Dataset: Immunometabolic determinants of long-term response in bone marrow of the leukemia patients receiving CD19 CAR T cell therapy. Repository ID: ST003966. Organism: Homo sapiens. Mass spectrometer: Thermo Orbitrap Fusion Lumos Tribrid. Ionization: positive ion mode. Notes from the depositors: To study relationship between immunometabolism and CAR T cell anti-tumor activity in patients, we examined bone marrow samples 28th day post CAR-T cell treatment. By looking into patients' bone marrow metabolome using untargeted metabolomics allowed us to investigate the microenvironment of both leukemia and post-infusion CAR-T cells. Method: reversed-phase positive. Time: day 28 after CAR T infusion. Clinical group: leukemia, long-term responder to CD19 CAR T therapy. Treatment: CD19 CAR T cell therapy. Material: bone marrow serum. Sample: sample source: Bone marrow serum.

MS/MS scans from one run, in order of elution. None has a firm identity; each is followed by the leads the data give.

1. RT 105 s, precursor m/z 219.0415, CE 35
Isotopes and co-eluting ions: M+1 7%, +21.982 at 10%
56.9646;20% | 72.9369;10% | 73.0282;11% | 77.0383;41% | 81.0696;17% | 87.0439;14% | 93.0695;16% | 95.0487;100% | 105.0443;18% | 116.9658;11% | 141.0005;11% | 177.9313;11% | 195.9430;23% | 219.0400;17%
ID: Candidate ion formulas, none certain: C8H12O5P+ (score 0.38, explains 47%). Low-mass fragments fit 105.0443 C6H5N2+, 95.0487 C6H7O+, 93.0695 C7H9+, 87.0439 C4H7O2+, 81.0696 C6H9+, 77.0383 C6H5+, 73.0282 C3H5O2+.

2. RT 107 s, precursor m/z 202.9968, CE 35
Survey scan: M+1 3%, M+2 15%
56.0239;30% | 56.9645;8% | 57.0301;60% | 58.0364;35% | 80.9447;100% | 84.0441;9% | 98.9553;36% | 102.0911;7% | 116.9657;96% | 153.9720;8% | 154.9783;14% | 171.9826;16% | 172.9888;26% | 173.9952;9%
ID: No annotation.

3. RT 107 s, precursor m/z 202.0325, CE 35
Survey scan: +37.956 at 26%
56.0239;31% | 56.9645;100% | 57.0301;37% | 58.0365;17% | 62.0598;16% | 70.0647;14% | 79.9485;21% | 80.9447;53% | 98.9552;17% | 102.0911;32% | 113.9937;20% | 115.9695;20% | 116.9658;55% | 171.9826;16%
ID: Low-mass fragments fit 62.0598 C2H8NO+.
